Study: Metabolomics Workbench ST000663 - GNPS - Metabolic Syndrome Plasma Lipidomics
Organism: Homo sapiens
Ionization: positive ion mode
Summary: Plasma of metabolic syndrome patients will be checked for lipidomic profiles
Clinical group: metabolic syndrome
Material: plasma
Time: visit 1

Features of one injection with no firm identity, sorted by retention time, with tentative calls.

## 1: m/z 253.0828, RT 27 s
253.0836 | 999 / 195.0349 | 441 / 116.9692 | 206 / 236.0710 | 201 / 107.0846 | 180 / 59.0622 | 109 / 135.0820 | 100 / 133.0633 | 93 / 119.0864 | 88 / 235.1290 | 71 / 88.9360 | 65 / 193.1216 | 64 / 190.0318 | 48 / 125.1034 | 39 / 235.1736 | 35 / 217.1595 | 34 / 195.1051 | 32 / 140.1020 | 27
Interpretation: The ion is C14H14NaO3+. This ion alone may not settle the call.

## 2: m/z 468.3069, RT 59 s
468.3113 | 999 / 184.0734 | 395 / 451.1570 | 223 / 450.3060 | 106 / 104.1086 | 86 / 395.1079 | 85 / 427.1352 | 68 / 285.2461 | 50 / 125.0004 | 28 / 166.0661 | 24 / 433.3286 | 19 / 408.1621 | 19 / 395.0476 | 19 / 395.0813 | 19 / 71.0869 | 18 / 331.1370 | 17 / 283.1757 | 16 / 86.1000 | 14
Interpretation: Fragment formulas: 184.0734 C5H15NO4P+, 166.0661 C12H8N+, 125.0004 C2H6O4P+. The ion is C22H47NO7P+.

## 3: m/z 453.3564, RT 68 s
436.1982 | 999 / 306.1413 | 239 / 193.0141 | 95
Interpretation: Best ion formula, uncertain: C27H49O5+.

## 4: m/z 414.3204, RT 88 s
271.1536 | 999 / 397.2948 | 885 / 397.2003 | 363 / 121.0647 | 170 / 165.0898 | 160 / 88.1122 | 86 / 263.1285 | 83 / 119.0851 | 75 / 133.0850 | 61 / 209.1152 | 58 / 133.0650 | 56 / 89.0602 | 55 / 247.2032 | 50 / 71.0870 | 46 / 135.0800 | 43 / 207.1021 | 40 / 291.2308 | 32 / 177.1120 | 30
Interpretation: Mass differences fit NH3 to 397.2948. By mass alone: 119.0851 C9H11+, 89.0602 C4H9O2+, 88.1122 C5H14N+.

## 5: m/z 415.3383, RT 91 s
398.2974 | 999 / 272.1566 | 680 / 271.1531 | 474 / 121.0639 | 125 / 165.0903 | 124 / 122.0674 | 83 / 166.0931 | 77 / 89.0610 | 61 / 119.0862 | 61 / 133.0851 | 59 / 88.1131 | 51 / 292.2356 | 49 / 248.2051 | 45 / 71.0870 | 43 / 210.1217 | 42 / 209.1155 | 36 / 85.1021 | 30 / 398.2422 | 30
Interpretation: By mass alone: 119.0862 C9H11+, 88.1131 C5H14N+.

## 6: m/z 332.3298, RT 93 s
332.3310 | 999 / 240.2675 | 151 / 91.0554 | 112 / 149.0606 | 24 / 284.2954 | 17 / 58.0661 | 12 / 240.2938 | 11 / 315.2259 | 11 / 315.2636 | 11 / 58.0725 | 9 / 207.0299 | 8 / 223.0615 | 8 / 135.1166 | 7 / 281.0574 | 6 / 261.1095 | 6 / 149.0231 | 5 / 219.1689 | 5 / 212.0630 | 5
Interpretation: Likely Benzyl-dimethyl-tetradecylammonium, CCCCCCCCCCCCCC[N+](C)(C)Cc1ccccc1 or a close isomer (C23H42N, [M]+). This scan alone may not settle the call. Estimated probability 0.76.
Chance of each structure for C23H42N [M]+: Benzyl-dimethyl-tetradecylammonium, CCCCCCCCCCCCCC[N+](C)(C)Cc1ccccc1 0.40; something else 0.60

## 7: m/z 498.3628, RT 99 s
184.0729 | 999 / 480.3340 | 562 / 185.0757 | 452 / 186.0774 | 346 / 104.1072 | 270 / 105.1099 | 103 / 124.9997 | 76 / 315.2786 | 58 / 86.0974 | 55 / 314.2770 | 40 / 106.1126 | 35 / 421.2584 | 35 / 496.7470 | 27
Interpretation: By mass alone: 104.1072 C5H14NO+, 86.0974 C5H12N+. Possible markers: 104.1072 (choline).

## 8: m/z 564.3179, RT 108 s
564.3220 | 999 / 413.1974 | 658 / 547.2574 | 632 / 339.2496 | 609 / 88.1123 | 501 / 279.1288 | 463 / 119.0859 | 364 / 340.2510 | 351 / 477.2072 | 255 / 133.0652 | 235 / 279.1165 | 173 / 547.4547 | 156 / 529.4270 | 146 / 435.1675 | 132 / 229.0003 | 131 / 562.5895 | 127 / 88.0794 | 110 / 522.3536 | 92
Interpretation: By mass alone: 119.0859 C9H11+, 88.1123 C5H14N+.

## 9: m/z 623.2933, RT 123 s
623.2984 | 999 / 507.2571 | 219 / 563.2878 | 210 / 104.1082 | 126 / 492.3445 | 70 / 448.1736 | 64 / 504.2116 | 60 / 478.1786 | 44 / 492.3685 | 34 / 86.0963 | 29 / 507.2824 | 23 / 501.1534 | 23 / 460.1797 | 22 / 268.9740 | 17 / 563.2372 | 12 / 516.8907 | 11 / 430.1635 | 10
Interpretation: By mass alone: 104.1082 C5H14NO+, 86.0963 C5H12N+. Possible markers: 104.1082 (choline).

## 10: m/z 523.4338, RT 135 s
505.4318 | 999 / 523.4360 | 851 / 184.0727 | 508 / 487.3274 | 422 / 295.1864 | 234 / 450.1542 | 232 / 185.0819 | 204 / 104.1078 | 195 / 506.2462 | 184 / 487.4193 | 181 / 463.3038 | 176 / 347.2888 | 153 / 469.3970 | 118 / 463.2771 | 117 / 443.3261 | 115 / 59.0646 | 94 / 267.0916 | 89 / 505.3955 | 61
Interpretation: By mass alone: 104.1078 C5H14NO+. Possible markers: 104.1078 (choline).

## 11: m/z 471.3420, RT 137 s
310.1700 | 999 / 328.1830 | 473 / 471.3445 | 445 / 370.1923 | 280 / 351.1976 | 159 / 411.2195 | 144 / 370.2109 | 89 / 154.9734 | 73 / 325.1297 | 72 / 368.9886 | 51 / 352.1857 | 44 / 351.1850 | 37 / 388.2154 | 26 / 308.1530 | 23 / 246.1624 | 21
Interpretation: Best ion formula, uncertain: C28H48NaO4+. This ion alone may not settle the call. Some main peaks are unassigned, so the spectrum may be mixed.

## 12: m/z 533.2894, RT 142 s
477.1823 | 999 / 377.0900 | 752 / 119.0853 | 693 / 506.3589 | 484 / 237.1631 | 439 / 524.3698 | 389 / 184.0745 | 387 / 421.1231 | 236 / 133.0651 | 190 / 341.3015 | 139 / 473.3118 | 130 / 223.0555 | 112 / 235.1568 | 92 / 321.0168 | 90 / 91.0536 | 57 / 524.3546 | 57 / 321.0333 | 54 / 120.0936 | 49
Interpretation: By mass alone: 119.0853 C9H11+, 91.0536 C7H7+.

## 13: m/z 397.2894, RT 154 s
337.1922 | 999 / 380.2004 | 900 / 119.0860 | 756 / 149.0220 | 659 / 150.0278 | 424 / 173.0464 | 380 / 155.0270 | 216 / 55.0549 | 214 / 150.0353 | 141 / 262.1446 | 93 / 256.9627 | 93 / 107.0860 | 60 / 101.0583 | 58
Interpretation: By mass alone: 119.0860 C9H11+, 107.0860 C8H11+, 55.0549 C4H7+.

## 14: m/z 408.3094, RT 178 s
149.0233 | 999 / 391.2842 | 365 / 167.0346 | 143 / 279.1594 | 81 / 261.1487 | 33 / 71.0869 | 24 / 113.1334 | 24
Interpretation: Mass differences fit NH3 to 391.2842. Fragments: 391.2842 C24H39O4+, 149.0233 C8H5O3+. C24H42NO4+; most likely C24H38O4 as [M+NH4]+. No structure assigned. Estimated probability 0.87.
Chance of each structure for C24H38O4 [M+NH4]+: Bis(2-ethylhexyl) terephthalate, CCCCC(CC)COC(=O)c1ccc(C(=O)OCC(CC)CCCC)cc1 0.30; bis(2-ethylhexyl) benzene-1,3-dicarboxylate, CCCCC(CC)COC(=O)c1cccc(C(=O)OCC(CC)CCCC)c1 0.09; dioctyl benzene-1,4-dicarboxylate, CCCCCCCCOC(=O)c1ccc(C(=O)OCCCCCCCC)cc1 0.06; bis(6-methylheptyl) benzene-1,3-dicarboxylate, CC(C)CCCCCOC(=O)c1cccc(C(=O)OCCCCCC(C)C)c1 0.04; dioctyl benzene-1,3-dicarboxylate, CCCCCCCCOC(=O)c1cccc(C(=O)OCCCCCCCC)c1 0.04; something else 0.47

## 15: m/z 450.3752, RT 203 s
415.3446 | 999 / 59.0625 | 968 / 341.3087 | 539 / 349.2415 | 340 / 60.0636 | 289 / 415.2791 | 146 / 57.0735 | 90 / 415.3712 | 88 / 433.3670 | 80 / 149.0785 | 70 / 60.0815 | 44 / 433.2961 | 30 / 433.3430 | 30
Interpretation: Best ion formula, uncertain: C24H52NO6+. This scan alone may not settle the call.

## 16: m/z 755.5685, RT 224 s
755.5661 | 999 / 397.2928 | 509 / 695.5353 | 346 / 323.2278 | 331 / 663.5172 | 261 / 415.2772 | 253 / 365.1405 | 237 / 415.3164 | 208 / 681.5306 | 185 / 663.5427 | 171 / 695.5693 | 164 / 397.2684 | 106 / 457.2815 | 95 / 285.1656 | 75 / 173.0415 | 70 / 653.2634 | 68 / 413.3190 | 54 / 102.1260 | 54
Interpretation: Main product ions: 695.5353 C41H76O6P+, 681.5306 C39H74N2O5P+, 663.5427 C36H76N2O6P+, 457.2815 C23H42N2O5P+. Best ion formula, uncertain: C42H80N2O7P+.

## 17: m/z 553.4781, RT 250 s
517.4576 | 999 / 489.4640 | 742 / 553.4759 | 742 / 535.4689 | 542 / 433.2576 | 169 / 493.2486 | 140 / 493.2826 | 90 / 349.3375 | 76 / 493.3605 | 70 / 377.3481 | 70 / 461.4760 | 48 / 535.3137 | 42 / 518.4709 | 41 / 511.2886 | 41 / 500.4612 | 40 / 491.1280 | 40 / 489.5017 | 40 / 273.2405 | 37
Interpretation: Mass differences fit H2O to 535.4689, 2 H2O to 517.4576, CH2O2 + H2O to 489.4640.

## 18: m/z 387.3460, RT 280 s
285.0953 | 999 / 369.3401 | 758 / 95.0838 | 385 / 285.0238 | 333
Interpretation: Best ion formula, uncertain: C23H47O4+. This scan alone may not settle the call.

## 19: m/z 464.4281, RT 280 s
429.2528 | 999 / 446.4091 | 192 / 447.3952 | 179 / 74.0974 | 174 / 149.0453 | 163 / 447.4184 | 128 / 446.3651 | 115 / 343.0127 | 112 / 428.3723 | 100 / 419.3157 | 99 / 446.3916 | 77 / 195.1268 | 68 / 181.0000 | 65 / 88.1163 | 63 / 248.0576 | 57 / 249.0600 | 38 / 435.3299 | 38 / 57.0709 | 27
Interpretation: The ion is C26H58NO5+. This scan alone may not settle the call. Some main peaks are unassigned, so the spectrum may be mixed.

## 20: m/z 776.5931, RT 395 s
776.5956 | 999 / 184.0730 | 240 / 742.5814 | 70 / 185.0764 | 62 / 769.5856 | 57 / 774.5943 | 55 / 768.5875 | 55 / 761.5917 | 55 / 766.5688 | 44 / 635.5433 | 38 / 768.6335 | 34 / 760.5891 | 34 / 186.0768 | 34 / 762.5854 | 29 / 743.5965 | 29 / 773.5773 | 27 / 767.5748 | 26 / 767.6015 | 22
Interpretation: Fragment formulas: 635.5433 C43H71O3+, 184.0730 C5H15NO4P+. Tentatively the lipid PC O-38:5 (C46H84NO7P, [M+H-H2O]+).

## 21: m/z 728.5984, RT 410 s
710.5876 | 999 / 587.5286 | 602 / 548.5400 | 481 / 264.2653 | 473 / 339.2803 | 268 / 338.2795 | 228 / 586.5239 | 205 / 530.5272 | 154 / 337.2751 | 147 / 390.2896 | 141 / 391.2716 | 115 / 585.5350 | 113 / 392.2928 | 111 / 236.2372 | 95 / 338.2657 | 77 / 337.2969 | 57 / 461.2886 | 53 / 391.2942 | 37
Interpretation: Mass differences fit H2O to 710.5876, C6H12O6 to 548.5400. Fragments: 587.5286 C35H71O6+, 548.5400 C36H70NO2+, 530.5272 C36H68NO+. Best ion formula, uncertain: C42H82NO8+. Estimated probability 0.88.

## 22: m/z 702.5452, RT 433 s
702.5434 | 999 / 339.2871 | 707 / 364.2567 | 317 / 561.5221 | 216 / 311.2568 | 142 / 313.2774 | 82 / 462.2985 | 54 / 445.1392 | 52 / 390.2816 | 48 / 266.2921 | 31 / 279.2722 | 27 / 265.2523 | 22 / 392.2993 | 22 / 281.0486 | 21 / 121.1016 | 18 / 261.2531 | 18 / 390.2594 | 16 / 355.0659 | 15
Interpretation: Best ion formula, uncertain: C39H77NO7P+. This scan alone may not settle the call.

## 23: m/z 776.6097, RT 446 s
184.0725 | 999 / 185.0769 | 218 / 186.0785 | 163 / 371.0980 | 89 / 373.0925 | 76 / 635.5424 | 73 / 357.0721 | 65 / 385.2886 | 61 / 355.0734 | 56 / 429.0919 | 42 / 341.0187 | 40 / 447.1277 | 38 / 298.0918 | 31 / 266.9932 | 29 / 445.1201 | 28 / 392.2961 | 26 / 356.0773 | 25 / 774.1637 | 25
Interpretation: Best ion formula, uncertain: C43H87NO8P+. This scan alone may not settle the call. Estimated probability 0.68.

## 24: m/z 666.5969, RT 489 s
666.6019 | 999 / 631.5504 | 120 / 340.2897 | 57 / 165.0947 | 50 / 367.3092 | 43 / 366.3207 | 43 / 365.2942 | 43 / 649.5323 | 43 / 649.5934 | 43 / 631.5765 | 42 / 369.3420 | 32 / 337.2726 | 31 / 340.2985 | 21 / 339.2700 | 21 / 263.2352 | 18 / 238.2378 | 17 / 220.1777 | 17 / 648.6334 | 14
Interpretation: Best ion formula, uncertain: C41H80NO5+. This scan alone may not settle the call.

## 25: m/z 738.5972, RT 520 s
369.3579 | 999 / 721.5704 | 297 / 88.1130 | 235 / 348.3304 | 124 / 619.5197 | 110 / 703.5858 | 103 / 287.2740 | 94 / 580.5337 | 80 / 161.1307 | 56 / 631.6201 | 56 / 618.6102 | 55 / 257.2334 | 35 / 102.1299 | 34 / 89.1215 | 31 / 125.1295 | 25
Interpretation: Mass differences fit NH3 to 721.5704. By mass alone: 88.1130 C5H14N+.
